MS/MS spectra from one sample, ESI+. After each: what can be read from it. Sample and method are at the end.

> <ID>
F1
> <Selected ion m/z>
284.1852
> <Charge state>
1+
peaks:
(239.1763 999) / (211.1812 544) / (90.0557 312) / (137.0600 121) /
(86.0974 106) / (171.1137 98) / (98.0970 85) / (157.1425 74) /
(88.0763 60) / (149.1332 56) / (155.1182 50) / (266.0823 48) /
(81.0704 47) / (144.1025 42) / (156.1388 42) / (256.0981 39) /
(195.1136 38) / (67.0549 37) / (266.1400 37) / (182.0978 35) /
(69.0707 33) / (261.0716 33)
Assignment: Ion formula probably C15H26NO4+. Retention time: 649 s.

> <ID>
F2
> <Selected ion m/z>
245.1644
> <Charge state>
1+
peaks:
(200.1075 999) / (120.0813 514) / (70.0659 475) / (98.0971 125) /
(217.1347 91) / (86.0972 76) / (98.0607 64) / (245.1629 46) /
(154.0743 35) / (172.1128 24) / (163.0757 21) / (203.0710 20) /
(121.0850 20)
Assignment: Ion formula probably C15H21N2O+. Estimated probability 0.84. Retention time: 649 s.
Peak assignments: 217.1347 = C13H17N2O+ (loss of C2H4) | 200.1075 = C13H14NO+ (loss of C2H7N) | 120.0813 = C8H10N+ | 98.0971 = C6H12N+ | 98.0607 = C5H8NO+ | 86.0972 = C5H12N+ | 70.0659 = C4H8N+

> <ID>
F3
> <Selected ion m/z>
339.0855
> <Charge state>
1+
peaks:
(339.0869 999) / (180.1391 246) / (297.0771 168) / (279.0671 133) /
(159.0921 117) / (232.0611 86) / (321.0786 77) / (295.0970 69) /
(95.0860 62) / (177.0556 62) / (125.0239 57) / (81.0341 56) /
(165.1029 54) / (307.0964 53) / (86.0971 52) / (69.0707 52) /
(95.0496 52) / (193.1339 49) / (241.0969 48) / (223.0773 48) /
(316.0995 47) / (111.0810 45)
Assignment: Neutral losses: C2H2O to 297.0771, CO2 to 295.0970. By mass alone: 165.1029 C9H13N2O+, 159.0921 C10H11N2+, 125.0239 C6H5O3+, 111.0810 C7H11O+, 95.0860 C7H11+, 95.0496 C6H7O+, 86.0971 C5H12N+, 81.0341 C5H5O+, 69.0707 C5H9+. Retention time: 649 s.

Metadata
Source given for the study: cereal vinegar sediment (food)
Instrument: Q Exactive HF-X
Sample metadata: method: positive mode, HSS T3, Q Exactive HF-X; material: cereal vinegar sediment; extract: 80% methanol
Dataset: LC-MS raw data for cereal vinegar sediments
